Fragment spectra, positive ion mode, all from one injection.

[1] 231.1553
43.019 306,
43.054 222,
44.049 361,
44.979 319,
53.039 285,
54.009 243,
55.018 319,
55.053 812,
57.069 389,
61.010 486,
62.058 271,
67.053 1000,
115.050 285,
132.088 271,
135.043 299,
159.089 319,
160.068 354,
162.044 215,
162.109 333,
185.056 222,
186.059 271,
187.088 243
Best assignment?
Tentative composition C12H23O4+. A better scan would help confirm this. Some main peaks are unassigned, so the spectrum may be mixed. Eluted at 8.3 min. CE 20.

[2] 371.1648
41.038 379 (C3H5+),
43.054 568 (C3H7+),
55.053 363 (C4H7+),
57.034 186 (C3H5O+),
67.053 165 (C5H7+),
69.034 169 (C4H5O+),
69.069 430 (C5H9+),
71.049 186 (C4H7O+),
71.086 220 (C5H11+),
72.086 184,
79.055 313 (C6H7+),
81.067 499,
85.027 210 (C4H5O2+),
121.100 212 (C9H13+),
131.084 212 (C10H11+),
135.115 260 (C10H15+),
143.046 293,
149.130 1000,
159.113 174,
194.117 184,
197.078 222 (C10H13O4+),
283.022 339
Identity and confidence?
Tentative composition C18H27O8+. A better scan would help confirm this. Eluted at 8.3 min. CE 20.

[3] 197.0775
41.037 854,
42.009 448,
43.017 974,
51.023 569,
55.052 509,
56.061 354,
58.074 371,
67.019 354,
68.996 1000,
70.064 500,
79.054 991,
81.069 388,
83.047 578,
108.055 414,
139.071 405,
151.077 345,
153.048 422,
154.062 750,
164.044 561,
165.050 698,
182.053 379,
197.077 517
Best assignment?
Low-mass fragments fit 67.019 C4H3O+, 43.017 C2H3O+, 41.037 C3H5+. Eluted at 8.3 min. CE 20.

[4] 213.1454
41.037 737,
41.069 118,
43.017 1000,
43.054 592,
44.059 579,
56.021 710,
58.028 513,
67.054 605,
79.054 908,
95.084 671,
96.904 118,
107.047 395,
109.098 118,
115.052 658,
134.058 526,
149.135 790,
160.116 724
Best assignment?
Ion formula C12H21O3+; adduct and structure open. A better scan would help confirm this. Some main peaks are unassigned, so the spectrum may be mixed. Eluted at 8.3 min. CE 20.

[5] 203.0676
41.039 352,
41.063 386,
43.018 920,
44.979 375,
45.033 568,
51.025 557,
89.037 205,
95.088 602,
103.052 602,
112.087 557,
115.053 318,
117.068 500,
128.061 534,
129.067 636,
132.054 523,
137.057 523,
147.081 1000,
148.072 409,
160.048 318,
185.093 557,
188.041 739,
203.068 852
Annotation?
Ion formula C12H11O3+; adduct and structure open. A better scan would help confirm this. Some main peaks are unassigned, so the spectrum may be mixed. Eluted at 8.3 min. CE 20.

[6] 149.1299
41.044 247,
50.015 162,
51.021 243 (C4H3+ (C7H14 lost)),
52.026 223,
53.038 1000 (C4H5+ (C7H12 lost)),
56.963 105,
99.010 36,
117.993 36,
119.046 93,
133.011 215,
139.058 36,
140.903 36,
142.886 36
Best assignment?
Ion formula C11H17+; adduct and structure open. A better scan would help confirm this. Eluted at 8.3 min. CE 20.

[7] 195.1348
43.017 461 (C2H3O+),
43.028 411,
43.054 468 (C3H7+),
45.031 511,
53.001 575 (C3HO+),
53.038 709 (C4H5+),
55.017 794 (C3H3O+),
55.054 1000 (C4H7+),
69.069 858 (C5H9+),
71.054 404,
71.085 539 (C5H11+),
77.036 347 (C6H5+),
79.054 496 (C6H7+),
83.048 496 (C5H7O+),
91.052 369 (C7H7+),
113.095 291 (C7H13O+ (C5H6O lost)),
115.053 390 (C9H7+ (C3H12O2 lost)),
121.063 397 (C8H9O+ (C4H10O lost)),
123.077 780,
154.058 787,
182.055 660,
190.065 376
Identity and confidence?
Ion formula C12H19O2+; adduct and structure open. A better scan would help confirm this. Eluted at 8.3 min. CE 20.

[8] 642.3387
107.085 150 (C8H11+),
135.117 157 (C10H15+),
159.116 118 (C12H15+),
161.128 118,
171.116 172 (C13H15+),
173.130 109 (C13H17+),
177.126 137 (C12H17O+),
185.130 116 (C14H17+),
209.130 240 (C16H17+),
213.149 118,
225.161 137 (C17H21+),
295.239 154 (C22H31+),
319.237 223 (C24H31+),
412.279 1000,
413.285 195,
429.159 167,
430.290 869,
432.294 204,
448.298 354 (C26H42NO5+),
449.307 159,
466.308 307,
642.338 120 (C32H52NO12+ (precursor))
Annotation?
Tentative composition C32H52NO12+. A better scan would help confirm this. Eluted at 8.4 min. CE 20.
Chance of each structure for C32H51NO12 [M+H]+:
CC(CCC(=O)NCC(=O)O)C1CCC2C3C(O)CC4CC(OC5OC(C(=O)O)C(O)C(O)C5O)CCC4(C)C3CC(O)C12C 24%
CC(CCC(=O)NCC(=O)O)C1CCC2C3CCC4CC(OC5OC(C(=O)O)C(O)C(O)C5O)CC(O)C4(C)C3CC(O)C12C 4%
none of these 72%

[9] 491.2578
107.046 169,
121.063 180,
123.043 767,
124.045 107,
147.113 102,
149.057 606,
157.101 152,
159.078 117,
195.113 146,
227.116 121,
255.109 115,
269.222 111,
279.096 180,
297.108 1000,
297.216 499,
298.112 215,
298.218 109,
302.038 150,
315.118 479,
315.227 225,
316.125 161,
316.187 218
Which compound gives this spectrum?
Losses from the precursor: C6H8O6 to 315.227. Eluted at 8.4 min. CE 20.

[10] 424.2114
41.039 103 (C3H5+),
43.054 223 (C3H7+),
53.038 78 (C4H5+),
55.054 351 (C4H7+),
57.071 93 (C4H9+),
71.085 76 (C5H11+),
79.053 76 (C6H7+),
81.071 157 (C6H9+),
107.084 142 (C8H11+),
111.043 93 (C6H7O2+),
123.115 90 (C9H15+),
141.016 163 (C6H5O4+),
149.131 670 (C11H17+),
159.025 79,
159.115 85 (C12H15+),
167.140 242 (C11H19O+),
177.125 267 (C12H17O+),
195.136 1000 (C12H19O2+),
213.146 288 (C12H21O3+),
231.154 263,
249.106 88,
371.167 186 (C18H27O8+ (2 H2O + NH3 lost))
What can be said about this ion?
C18H34NO10+; most likely C18H30O10 as [M+NH4]+. No structure assigned. A better scan would help confirm this. Eluted at 8.4 min. CE 20.

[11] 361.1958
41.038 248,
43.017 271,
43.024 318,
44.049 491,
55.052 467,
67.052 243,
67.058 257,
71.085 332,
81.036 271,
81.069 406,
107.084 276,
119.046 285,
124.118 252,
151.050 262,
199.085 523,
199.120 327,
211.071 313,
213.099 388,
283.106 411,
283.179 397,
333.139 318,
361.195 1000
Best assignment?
Tentative composition C21H29O5+. A better scan would help confirm this. Some main peaks are unassigned, so the spectrum may be mixed. Eluted at 8.4 min. CE 20.

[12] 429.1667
60.043 25,
69.033 23,
131.089 28,
139.055 24,
149.095 24,
161.056 23,
168.099 37,
170.105 23,
173.133 39,
199.019 23,
224.131 26,
235.162 31,
253.138 1000 (C12H22NaO4+),
254.141 232,
255.102 28,
255.142 44,
267.116 27,
269.129 23,
273.182 29,
299.196 23,
413.278 29,
429.166 464
Annotation?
Ion formula C18H30NaO10+; adduct and structure open. A better scan would help confirm this. Eluted at 8.4 min. CE 20.

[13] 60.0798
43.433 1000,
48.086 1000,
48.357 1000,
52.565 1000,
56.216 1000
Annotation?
Ion formula C3H10N+; adduct and structure open. May be an in-source fragment. Some main peaks are unassigned, so the spectrum may be mixed. Eluted at 8.4 min. CE 20.

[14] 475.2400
55.057 20,
57.033 57 (C3H5O+),
59.071 22,
60.080 83 (C3H10N+),
67.054 41 (C5H7+),
69.069 27 (C5H9+),
84.080 45 (C5H10N+),
85.027 113 (C4H5O2+),
122.027 45 (C3H8NO2S+),
144.099 53 (C7H14NO2+),
151.109 49 (C10H15O+),
164.036 51 (C5H10NO3S+),
164.068 19,
245.160 21,
253.137 47,
254.141 29 (C10H24NO4S+),
256.150 39,
283.187 26,
301.099 30 (C12H17N2O7+),
302.228 20 (C16H32NO4+),
312.210 23,
475.240 1000 (C22H39N2O7S+ (precursor))
Identity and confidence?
C22H39N2O7S+; most likely C22H38N2O7S as [M+H]+. No structure assigned. A better scan would help confirm this. Eluted at 8.4 min. CE 20.
Chance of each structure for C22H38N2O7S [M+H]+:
CCCCCC=CC(CC(=O)OC(CC(=O)[O-])C[N+](C)(C)C)SCC(NC(C)=O)C(=O)O (in silico) 12%
none of these 88%

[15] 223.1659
41.037 435 (C3H5+),
43.017 270 (C2H3O+),
43.054 1000 (C3H7+),
45.031 209 (C2H5O+),
46.036 152,
53.039 162 (C4H5+),
55.018 311 (C3H3O+),
55.053 238 (C4H7+),
56.011 149,
56.057 184,
57.033 178 (C3H5O+),
65.037 317 (C5H5+),
69.069 140 (C5H9+),
71.050 159 (C4H7O+),
108.043 162,
121.098 238,
133.096 133,
137.095 152 (C9H13O+ (C5H10O lost)),
160.074 194,
165.062 165,
167.083 152,
193.101 143
Annotation?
Tentative composition C14H23O2+. A better scan would help confirm this. Eluted at 8.4 min. CE 20.

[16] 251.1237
41.042 421,
43.017 711 (C2H3O+),
43.054 711 (C3H7+),
45.033 397 (C2H5O+),
54.008 438,
55.016 488 (C3H3O+),
56.049 1000,
67.053 347 (C5H7+),
75.023 430,
81.069 579 (C6H9+),
84.032 529,
103.051 347,
109.065 397 (C7H9O+),
121.062 347 (C8H9O+),
129.069 446 (C10H9+),
132.045 446,
137.058 446 (C8H9O2+),
149.134 355,
178.062 347,
205.095 388,
207.092 562,
235.057 735
Which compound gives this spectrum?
Tentative composition C14H19O4+. A better scan would help confirm this. Eluted at 8.4 min. CE 20.

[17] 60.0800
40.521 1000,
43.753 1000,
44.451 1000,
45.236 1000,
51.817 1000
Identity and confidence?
Ion formula C3H10N+; adduct and structure open. May be an in-source fragment. Some main peaks are unassigned, so the spectrum may be mixed. Eluted at 8.4 min. CE 20.

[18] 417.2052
41.039 76 (C3H5+),
43.016 92 (C2H3O+),
43.054 759 (C3H7+),
55.054 107 (C4H7+),
71.050 75 (C4H7O+),
72.079 86,
107.084 127 (C8H11+),
133.098 67,
135.076 78,
141.090 110 (C8H13O2+),
149.101 82,
187.083 118,
195.175 160 (C13H23O+),
196.129 86,
205.155 211,
207.097 95,
223.166 1000 (C14H23O2+),
224.169 235,
241.177 182 (C14H25O3+),
242.179 139,
243.099 98,
254.172 130
What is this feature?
Tentative composition C20H33O9+. A better scan would help confirm this. Eluted at 8.4 min. CE 20.

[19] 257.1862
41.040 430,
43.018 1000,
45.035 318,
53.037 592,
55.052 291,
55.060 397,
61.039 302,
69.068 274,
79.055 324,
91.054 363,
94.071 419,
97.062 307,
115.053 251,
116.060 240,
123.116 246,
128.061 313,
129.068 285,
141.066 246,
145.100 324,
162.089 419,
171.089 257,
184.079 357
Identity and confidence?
Tentative formulas, best first: C13H25N2O3+ 0.63. Top candidate: [M+H]+ of C13H24N2O3. Under C13H25N2O3+: assigned ions: 162.089 C10H12NO+, 145.100 C11H13+, 141.066 C6H9N2O2+, 129.068 C10H9+, 123.116 C9H15+, 115.053 C9H7+, 91.054 C7H7+, 79.055 C6H7+, 69.068 C5H9+, 55.052 C4H7+, 53.037 C4H5+, 45.035 C2H5O+, 43.018 C2H3O+, 41.040 C3H5+. Eluted at 8.4 min. CE 20.

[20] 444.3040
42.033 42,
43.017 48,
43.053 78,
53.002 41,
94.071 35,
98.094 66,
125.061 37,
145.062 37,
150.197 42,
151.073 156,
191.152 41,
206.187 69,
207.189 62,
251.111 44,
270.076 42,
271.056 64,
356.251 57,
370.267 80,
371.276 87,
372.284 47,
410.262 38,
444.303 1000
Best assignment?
Low-mass fragments fit 43.053 C3H7+, 43.017 C2H3O+, 42.033 C2H4N+. Eluted at 8.4 min. CE 20.

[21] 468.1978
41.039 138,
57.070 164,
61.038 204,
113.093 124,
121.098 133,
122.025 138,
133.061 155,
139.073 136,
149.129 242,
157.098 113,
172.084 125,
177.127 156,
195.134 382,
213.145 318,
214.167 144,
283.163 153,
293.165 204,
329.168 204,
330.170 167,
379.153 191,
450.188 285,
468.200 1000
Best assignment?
Losses from the precursor: H2O to 450.188. Low-mass fragments fit 57.070 C4H9+, 41.039 C3H5+. Tentative formulas, best first: C21H30N3O9+ 0.12. Eluted at 8.4 min. CE 20.

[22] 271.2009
41.038 475 (C3H5+),
43.054 426 (C3H7+),
57.034 426 (C3H5O+),
61.010 533,
61.038 1000,
72.079 451 (C4H10N+),
77.037 771 (C6H5+),
81.069 385 (C6H9+),
84.042 606 (C4H6NO+),
89.061 647,
123.049 459,
131.083 762 (C10H11+),
143.084 606 (C11H11+),
145.030 402,
153.018 475,
161.026 418,
162.095 418,
211.145 582 (C11H19N2O2+ (C3H8O lost)),
218.121 533,
253.190 582 (C14H25N2O2+ (H2O lost)),
254.246 647,
271.200 779 (C14H27N2O3+ (precursor))
What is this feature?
Tentative composition C14H27N2O3+. This spectrum alone may not be enough to confirm it. Eluted at 8.4 min. CE 20.

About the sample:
Organism or sample type: Homo sapiens
Mass spectrometer: Bruker TIMS tof MS
Extract: untreated raw urine
Material: urine
Sample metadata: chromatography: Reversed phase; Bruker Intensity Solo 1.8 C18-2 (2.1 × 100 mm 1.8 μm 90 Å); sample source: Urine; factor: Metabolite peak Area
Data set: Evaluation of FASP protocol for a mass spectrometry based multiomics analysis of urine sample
